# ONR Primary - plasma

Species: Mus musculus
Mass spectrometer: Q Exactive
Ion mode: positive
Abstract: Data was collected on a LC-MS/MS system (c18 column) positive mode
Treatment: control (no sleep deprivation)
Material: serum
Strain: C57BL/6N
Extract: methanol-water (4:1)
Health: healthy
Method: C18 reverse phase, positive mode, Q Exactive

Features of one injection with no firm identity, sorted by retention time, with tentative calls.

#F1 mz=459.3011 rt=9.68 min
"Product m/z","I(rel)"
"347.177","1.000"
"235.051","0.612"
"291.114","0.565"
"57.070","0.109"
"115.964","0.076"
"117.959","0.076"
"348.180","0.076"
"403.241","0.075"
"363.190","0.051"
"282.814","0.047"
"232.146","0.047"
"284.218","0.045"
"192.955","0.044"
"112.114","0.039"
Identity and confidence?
C28H44O3P+; most likely C28H43O3P as [M+H]+. No structure assigned. Likely class: Benzene and substituted derivatives.
Ranked candidates for C28H43O3P [M+H]+: bis(2,4-ditert-butylphenyl) hydrogen phosphite, CC(C)(C)c1ccc(OP(O)Oc2ccc(C(C)(C)C)cc2C(C)(C)C)c(C(C)(C)C)c1, p=30%; bis(3,5-ditert-butylphenyl) hydrogen phosphite, CC(C)(C)c1cc(OP(O)Oc2cc(C(C)(C)C)cc(C(C)(C)C)c2)cc(C(C)(C)C)c1, p=3%; bis(3,4-ditert-butylphenyl) hydrogen phosphite, CC(C)(C)c1ccc(OP(O)Oc2ccc(C(C)(C)C)c(C(C)(C)C)c2)cc1C(C)(C)C, p=3%; not listed, p=64%
Peaks: 57.070: C4H9+; 235.051: C12H12O3P+; 291.114: C16H20O3P+ (C12H24 lost); 347.177: C20H28O3P+ (C8H16 lost); 403.241: C24H36O3P+ (C4H8 lost)

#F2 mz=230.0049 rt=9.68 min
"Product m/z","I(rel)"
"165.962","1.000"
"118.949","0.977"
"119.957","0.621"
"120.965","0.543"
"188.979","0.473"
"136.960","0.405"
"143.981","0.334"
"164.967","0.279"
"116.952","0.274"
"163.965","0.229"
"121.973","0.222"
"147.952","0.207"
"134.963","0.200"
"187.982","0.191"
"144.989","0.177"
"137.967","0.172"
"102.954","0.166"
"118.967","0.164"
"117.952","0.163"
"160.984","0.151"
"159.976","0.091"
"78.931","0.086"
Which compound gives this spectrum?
Reads as inorganic or metal-containing ion.

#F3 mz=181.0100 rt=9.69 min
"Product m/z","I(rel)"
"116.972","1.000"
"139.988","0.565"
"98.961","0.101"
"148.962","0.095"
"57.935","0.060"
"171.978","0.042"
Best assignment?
Reads as inorganic or metal-containing ion.

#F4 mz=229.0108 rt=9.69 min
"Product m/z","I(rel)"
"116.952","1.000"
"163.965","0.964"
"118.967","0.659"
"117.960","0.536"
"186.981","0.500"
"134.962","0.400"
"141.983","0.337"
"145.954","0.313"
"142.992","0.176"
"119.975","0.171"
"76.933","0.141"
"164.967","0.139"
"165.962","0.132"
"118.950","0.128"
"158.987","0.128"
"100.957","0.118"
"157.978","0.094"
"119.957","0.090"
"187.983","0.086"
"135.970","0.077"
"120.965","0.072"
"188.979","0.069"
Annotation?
Reads as inorganic or metal-containing ion.

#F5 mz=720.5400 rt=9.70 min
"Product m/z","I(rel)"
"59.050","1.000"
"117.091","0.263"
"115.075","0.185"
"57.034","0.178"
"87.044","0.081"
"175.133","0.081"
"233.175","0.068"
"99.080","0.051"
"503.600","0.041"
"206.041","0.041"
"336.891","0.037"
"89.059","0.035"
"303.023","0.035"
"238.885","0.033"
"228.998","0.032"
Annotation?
Tentatively the lipid HexCer 34:2;O2 (C40H75NO8, [M+Na]+). Another ion of the same compound would help confirm this.
Peaks: 57.034: C3H5O+; 59.050: C3H7O+; 87.044: C4H7O2+; 99.080: C6H11O+; 115.075: C6H11O2+; 117.091: C6H13O2+; 175.133: C9H19O3+; 233.175: C12H25O4+

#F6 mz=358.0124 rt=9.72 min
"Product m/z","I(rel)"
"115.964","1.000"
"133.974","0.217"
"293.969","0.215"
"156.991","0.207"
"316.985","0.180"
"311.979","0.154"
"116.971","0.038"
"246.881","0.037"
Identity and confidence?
Reads as inorganic or metal-containing ion.

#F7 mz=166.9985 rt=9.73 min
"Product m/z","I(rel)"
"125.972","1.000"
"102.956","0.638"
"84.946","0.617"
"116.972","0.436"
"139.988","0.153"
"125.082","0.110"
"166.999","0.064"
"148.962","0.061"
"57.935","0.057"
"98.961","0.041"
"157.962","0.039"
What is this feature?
Reads as inorganic or metal-containing ion.

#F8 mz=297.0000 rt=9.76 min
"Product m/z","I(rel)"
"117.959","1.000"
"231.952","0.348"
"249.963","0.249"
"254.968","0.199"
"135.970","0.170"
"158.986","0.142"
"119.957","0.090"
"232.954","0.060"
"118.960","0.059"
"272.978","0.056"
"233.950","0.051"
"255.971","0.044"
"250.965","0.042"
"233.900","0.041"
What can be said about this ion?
Reads as inorganic or metal-containing ion.

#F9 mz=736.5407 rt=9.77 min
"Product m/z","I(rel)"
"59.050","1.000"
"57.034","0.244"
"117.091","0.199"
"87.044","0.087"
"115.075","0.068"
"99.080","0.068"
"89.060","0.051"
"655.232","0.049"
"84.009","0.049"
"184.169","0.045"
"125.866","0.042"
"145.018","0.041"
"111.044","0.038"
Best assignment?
Fragments with one fitting formula: 117.091 C6H13O2+, 115.075 C6H11O2+, 99.080 C6H11O+, 89.060 C4H9O2+, 87.044 C4H7O2+, 59.050 C3H7O+, 57.034 C3H5O+. Ranked ion formulas (unconfirmed): C48H70N3O3+ 0.18.

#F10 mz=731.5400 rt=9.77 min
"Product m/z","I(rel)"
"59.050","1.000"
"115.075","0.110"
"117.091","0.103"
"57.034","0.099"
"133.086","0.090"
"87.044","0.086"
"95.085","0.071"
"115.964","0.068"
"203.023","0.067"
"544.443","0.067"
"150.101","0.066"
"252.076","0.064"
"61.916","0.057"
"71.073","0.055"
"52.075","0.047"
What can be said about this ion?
Fragments with one fitting formula: 133.086 C6H13O3+, 117.091 C6H13O2+, 115.075 C6H11O2+, 95.085 C7H11+, 87.044 C4H7O2+, 59.050 C3H7O+, 57.034 C3H5O+.

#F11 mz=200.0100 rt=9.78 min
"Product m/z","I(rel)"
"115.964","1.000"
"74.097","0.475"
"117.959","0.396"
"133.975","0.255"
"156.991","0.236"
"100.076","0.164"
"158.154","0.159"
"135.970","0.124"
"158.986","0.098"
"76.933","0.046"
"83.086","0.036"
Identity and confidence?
Reads as inorganic or metal-containing ion.

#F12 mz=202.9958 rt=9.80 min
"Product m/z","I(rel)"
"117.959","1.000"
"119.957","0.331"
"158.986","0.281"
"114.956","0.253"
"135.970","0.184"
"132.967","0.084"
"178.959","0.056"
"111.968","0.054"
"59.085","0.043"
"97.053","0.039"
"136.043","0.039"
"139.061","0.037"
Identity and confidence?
Reads as inorganic or metal-containing ion.

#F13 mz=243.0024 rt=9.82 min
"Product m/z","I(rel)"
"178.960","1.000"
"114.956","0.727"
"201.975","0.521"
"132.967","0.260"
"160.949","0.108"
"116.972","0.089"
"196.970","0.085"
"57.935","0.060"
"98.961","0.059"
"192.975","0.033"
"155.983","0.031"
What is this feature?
Reads as inorganic or metal-containing ion.

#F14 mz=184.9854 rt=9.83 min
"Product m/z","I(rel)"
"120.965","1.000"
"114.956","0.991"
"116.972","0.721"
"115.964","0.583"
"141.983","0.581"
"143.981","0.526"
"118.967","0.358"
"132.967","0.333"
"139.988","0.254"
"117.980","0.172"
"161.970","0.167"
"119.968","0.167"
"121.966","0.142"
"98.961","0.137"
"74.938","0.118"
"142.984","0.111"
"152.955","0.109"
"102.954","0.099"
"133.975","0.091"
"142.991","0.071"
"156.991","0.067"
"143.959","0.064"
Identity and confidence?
Reads as inorganic or metal-containing ion.

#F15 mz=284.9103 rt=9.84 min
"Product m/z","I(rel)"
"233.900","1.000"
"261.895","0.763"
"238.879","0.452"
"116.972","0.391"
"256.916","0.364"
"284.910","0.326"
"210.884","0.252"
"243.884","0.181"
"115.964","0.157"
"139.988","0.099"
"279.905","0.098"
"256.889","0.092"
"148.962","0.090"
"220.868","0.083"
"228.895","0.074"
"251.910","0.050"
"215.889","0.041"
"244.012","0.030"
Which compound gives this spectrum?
Reads as inorganic or metal-containing ion.

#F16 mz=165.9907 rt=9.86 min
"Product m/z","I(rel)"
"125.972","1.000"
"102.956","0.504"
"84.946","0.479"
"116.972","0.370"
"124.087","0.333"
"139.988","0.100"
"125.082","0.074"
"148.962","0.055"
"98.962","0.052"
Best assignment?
Reads as inorganic or metal-containing ion.

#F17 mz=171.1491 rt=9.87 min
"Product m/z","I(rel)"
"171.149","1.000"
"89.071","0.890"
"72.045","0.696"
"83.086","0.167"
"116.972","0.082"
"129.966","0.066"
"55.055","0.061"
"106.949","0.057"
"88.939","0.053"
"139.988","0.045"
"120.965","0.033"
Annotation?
Tentatively 3-Cyclohexyl-1,1-dimethylurea, CN(C)C(=O)NC1CCCCC1 (C9H18N2O, [M+H]+).
Ranked candidates for C9H18N2O [M+H]+: 3-Cyclohexyl-1,1-dimethylurea, CN(C)C(=O)NC1CCCCC1, p=52%; not listed, p=48%
Peaks: 55.055: C4H7+ (C5H12N2O lost); 72.045: C3H6NO+ (C6H13N lost); 83.086: C6H11+ (C3H8N2O lost); 89.071: C3H9N2O+ (C6H10 lost); 171.149: C9H19N2O+ precursor

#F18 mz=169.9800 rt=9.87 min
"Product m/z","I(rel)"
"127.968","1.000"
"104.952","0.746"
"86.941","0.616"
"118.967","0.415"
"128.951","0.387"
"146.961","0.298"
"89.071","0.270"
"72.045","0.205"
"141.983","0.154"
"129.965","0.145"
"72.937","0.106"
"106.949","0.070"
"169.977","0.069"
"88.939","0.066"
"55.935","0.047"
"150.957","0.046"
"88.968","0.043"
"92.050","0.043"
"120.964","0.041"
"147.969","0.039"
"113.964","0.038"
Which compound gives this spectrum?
Reads as inorganic or metal-containing ion.

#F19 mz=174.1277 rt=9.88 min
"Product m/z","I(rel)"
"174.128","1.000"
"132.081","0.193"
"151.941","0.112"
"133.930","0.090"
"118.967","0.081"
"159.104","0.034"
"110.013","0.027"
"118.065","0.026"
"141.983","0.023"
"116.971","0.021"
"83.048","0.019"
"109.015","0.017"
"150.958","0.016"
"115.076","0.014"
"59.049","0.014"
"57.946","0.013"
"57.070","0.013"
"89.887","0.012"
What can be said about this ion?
Tentatively 2,2,4-Trimethyl-1,2-dihydroquinoline, CC1=CC(C)(C)Nc2ccccc21 (C12H15N, [M+H]+).

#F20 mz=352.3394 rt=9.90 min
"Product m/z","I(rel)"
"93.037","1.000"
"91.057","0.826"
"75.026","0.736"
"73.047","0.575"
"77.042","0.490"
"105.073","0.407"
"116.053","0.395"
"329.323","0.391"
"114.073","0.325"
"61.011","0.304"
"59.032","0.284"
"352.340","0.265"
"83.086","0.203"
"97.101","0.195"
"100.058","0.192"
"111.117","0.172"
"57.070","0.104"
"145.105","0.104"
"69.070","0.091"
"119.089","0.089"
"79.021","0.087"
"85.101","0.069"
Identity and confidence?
Fragments with one fitting formula: 111.117 C8H15+, 97.101 C7H13+, 85.101 C6H13+, 83.086 C6H11+, 69.070 C5H9+, 57.070 C4H9+.

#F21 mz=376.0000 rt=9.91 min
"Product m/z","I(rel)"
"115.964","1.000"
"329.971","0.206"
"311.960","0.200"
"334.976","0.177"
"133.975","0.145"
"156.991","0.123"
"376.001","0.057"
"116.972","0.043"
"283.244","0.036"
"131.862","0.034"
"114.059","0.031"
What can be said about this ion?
Reads as inorganic or metal-containing ion.

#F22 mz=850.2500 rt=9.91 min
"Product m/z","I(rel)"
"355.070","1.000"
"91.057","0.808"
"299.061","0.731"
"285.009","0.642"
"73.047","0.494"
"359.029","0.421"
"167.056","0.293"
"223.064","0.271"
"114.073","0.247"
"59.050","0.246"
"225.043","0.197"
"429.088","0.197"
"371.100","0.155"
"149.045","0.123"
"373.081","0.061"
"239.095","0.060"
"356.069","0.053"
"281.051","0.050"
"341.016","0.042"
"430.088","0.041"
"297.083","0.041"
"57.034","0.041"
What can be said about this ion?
Reads as siloxane background ion.
